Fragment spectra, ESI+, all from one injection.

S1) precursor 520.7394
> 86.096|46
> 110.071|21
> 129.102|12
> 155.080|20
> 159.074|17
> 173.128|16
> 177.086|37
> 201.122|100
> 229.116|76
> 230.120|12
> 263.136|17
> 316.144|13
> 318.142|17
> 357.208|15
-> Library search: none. Formula: undetermined. Fragments with one fitting formula: 110.071 C5H8N3+, 86.096 C5H12N+. Retention 204 s.

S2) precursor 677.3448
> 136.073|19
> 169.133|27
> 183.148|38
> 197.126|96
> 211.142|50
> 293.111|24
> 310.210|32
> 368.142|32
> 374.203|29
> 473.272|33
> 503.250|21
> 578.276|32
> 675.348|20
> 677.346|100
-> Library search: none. Formula: undetermined. Retention 206 s.

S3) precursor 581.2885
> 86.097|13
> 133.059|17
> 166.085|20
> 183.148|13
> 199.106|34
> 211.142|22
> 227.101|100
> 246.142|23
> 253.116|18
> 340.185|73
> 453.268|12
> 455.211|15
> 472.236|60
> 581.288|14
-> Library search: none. Formula: undetermined. Fragments with one fitting formula: 86.097 C5H12N+. Retention 207 s.

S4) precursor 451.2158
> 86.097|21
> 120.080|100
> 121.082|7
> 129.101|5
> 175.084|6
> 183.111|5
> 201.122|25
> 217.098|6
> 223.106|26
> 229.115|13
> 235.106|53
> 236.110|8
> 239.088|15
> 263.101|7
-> Best ion formula, uncertain: C19H32N4NaO7+. Another ion of the same compound would help confirm this. Estimated probability 0.60. Retention 208 s.
Peak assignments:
  86.097 C5H12N+
  183.111 C7H16N2NaO2+
  201.122 C7H18N2NaO3+
  223.106 C9H16N2NaO3+
  235.106 C10H16N2NaO3+
  239.088 C7H15N2O7+
  263.101 C11H16N2NaO4+

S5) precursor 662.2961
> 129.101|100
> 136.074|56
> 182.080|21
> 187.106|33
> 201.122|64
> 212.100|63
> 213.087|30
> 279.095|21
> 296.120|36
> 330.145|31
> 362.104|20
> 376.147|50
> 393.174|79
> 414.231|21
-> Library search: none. Formula: undetermined. Retention 211 s.

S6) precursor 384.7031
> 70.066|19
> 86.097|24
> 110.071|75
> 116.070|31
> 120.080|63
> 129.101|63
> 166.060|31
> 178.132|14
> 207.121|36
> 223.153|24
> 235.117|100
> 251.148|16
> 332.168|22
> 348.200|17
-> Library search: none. Formula: undetermined. Fragments with one fitting formula: 120.080 C8H10N+, 116.070 C5H10NO2+, 110.071 C5H8N3+, 86.097 C5H12N+, 70.066 C4H8N+. Retention 212 s.

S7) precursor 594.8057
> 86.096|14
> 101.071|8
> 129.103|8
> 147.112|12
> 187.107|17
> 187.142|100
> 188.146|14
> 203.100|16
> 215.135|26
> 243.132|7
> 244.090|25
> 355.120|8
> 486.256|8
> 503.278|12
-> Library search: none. Formula: undetermined. Fragments with one fitting formula: 101.071 C4H9N2O+, 86.096 C5H12N+. Retention 212 s.

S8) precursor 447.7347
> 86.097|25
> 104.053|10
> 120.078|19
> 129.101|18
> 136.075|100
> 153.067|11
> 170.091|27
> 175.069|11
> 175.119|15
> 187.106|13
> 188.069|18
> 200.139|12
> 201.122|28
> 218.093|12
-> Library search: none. Formula: undetermined. Fragments with one fitting formula: 86.097 C5H12N+. Retention 214 s.

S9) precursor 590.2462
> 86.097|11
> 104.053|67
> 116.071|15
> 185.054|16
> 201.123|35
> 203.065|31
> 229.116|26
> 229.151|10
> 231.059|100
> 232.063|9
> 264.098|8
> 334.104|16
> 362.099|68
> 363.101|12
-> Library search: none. Formula: undetermined. Fragments with one fitting formula: 116.071 C5H10NO2+, 86.097 C5H12N+. Retention 217 s.

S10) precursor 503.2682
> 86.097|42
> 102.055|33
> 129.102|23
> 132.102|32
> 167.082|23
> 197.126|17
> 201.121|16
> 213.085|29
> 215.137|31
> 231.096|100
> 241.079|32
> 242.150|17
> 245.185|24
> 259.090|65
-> Ion C22H39N4O9+, likely [M+H]+ of C22H38N4O9; structure open. Estimated probability 0.95. Retention 219 s.
Peak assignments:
  86.097 C5H12N+
  102.055 C4H8NO2+
  129.102 C6H13N2O+
  132.102 C6H14NO2+
  167.082 C8H11N2O2+
  241.079 C5H13N4O7+
  242.150 C11H20N3O3+
  245.185 C12H25N2O3+

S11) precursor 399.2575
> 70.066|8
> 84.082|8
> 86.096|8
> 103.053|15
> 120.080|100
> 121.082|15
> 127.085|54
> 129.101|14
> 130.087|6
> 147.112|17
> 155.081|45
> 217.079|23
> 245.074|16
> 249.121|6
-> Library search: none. Formula: undetermined. Fragments with one fitting formula: 130.087 C6H12NO2+, 86.096 C5H12N+, 84.082 C5H10N+, 70.066 C4H8N+. Retention 222 s.

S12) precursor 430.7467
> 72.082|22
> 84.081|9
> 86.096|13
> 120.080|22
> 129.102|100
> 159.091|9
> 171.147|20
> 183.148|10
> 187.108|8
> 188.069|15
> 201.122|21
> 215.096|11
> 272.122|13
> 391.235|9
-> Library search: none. Formula: undetermined. Fragments with one fitting formula: 159.091 C10H11N2+, 120.080 C8H10N+, 86.096 C5H12N+, 84.081 C5H10N+. Retention 225 s.

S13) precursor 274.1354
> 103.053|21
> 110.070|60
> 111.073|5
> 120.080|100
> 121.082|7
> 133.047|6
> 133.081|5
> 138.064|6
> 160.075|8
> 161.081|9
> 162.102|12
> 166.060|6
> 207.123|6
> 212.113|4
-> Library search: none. Formula: undetermined. Fragments with one fitting formula: 162.102 C9H12N3+, 120.080 C8H10N+. Retention 227 s.

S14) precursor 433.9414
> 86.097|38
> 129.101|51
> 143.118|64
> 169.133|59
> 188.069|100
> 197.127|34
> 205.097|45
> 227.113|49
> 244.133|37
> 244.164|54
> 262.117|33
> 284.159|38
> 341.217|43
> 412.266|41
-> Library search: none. Formula: undetermined. Fragments with one fitting formula: 86.097 C5H12N+. Retention 228 s.

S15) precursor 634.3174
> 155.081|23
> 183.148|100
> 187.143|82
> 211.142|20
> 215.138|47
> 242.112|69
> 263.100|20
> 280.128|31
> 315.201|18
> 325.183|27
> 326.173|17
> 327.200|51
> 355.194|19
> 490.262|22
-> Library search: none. Formula: undetermined. Retention 232 s.

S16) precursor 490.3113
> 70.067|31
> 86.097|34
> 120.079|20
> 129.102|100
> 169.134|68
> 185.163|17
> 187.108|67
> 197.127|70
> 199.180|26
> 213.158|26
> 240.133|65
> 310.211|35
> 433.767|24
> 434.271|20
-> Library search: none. Formula: undetermined. Fragments with one fitting formula: 169.134 C9H17N2O+, 86.097 C5H12N+. Retention 233 s.

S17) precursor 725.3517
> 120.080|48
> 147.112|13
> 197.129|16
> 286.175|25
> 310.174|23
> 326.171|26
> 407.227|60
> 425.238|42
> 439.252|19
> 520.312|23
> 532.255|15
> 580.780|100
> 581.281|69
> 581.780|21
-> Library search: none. Formula: undetermined. Fragments with one fitting formula: 147.112 C6H15N2O2+, 120.080 C8H10N+. Retention 236 s.

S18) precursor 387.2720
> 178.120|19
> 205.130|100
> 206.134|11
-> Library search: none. Formula: undetermined. Retention 245 s.

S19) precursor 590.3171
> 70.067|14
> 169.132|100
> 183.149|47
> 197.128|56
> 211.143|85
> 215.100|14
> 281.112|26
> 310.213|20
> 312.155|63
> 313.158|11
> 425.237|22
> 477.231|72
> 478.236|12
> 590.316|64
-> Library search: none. Formula: undetermined. Retention 246 s.

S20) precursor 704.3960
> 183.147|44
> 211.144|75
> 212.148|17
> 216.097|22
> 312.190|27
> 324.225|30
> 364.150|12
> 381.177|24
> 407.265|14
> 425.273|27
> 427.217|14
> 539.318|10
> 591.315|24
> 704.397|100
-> Best ion formula, uncertain: C34H54N7O9+. Estimated probability 0.54. Retention 248 s.
Peak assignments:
  211.144 C11H19N2O2+
  216.097 C6H12N6O3+•
  324.225 C12H30N5O5+
  381.177 C17H25N4O6+
  427.217 C14H31N6O9+
  539.318 C25H43N6O7+
  704.397 C34H54N7O9+ precursor
Chance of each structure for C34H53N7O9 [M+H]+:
  CC(C)CC(N)C(=O)N1CCCC1C(=O)NC(Cc1ccccc1)C(=O)NC(CO)C(=O)NC(CCC(N)=O)C(=O)NC(CC(C)C)C(=O)O: 23%
  none of these: 77%

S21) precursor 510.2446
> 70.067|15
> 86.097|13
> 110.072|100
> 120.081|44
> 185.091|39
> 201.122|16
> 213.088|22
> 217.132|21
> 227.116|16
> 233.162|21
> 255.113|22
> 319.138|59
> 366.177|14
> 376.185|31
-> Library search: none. Formula: undetermined. Fragments with one fitting formula: 120.081 C8H10N+, 86.097 C5H12N+. Retention 254 s.

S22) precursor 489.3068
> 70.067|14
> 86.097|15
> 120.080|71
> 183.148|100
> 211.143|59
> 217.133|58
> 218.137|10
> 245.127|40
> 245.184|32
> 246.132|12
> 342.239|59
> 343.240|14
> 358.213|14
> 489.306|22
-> Ion C26H41N4O5+, likely [M+H]+ of C26H40N4O5; structure open. Class: Polypeptides. Estimated probability 0.98. Retention 270 s.
Peak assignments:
  86.097 C5H12N+
  120.080 C8H10N+
  217.133 C13H17N2O+
  342.239 C17H32N3O4+
  358.213 C20H28N3O3+
  489.306 C26H41N4O5+ precursor

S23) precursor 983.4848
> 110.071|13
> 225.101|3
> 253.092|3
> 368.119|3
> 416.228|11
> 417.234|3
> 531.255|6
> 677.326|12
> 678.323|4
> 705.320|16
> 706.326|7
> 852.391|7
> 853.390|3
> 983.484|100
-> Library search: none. Formula: undetermined. Fragments with one fitting formula: 110.071 C5H8N3+. Retention 277 s.

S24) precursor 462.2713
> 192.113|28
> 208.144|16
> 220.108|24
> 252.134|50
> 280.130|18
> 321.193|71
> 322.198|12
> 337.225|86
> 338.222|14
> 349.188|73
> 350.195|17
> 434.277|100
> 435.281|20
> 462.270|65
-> Best ion formula, uncertain: C23H36N5O5+. Estimated probability 0.80. Retention 302 s.
Peak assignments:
  192.113 C10H14N3O+
  208.144 C11H18N3O+
  220.108 C11H14N3O2+
  252.134 C12H18N3O3+
  280.130 C13H18N3O4+
  321.193 C16H25N4O3+
  337.225 C17H29N4O3+
  338.222 C21H28N3O+
  349.188 C17H25N4O4+
  434.277 C22H36N5O4+ (loss of CO)
  462.270 C23H36N5O5+ precursor

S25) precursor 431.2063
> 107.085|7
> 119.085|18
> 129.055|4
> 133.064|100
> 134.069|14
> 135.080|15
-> Best ion formula, uncertain: C24H31O7+. Estimated probability 0.58. Retention 375 s.
Peak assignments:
  107.085 C8H11+
  119.085 C9H11+
  129.055 C6H9O3+
  133.064 C9H9O+
  135.080 C9H11O+

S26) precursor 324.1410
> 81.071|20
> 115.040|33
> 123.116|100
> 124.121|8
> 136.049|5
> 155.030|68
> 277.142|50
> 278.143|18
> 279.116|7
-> Ion C14H23NNaO6+, likely [M+Na]+ of C14H23NO6; structure open. Retention 377 s.

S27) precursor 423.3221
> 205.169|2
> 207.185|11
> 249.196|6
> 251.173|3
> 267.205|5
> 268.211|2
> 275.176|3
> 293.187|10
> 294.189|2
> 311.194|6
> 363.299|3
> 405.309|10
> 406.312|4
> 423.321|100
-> Best ion formula, uncertain: C24H43N2O4+. Estimated probability 0.53. Retention 401 s.
Peak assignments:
  207.185 C13H23N2+
  249.196 C15H25N2O+
  293.187 C16H25N2O3+
  363.299 C22H39N2O2+ (loss of C2H4O2)
  405.309 C24H41N2O3+ (loss of H2O)
  423.321 C24H43N2O4+ precursor

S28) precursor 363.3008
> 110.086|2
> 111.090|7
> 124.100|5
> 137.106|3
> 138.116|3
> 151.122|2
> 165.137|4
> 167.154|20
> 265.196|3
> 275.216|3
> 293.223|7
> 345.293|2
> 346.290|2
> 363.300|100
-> Best ion formula, uncertain: C22H39N2O2+. Another ion of the same compound would help confirm this. Estimated probability 0.70. Retention 411 s.
Peak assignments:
  151.122 C9H15N2+
  167.154 C10H19N2+
  293.223 C17H29N2O2+ (loss of C5H10)
  363.300 C22H39N2O2+ precursor

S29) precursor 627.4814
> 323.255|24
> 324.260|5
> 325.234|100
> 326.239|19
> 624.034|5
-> Best ion formula, uncertain: C34H68NaO8+. Estimated probability 0.76. Retention 461 s.
Peak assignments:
  323.255 C18H36NaO3+
  325.234 C17H34NaO4+

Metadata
Source given for the study: food metagenome
Acquired on: maXis
Extract: ethanol
Method: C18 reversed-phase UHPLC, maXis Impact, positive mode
Material: beef
Project: Sytem wide MS class 2018 FoodOmics - Full
Tags: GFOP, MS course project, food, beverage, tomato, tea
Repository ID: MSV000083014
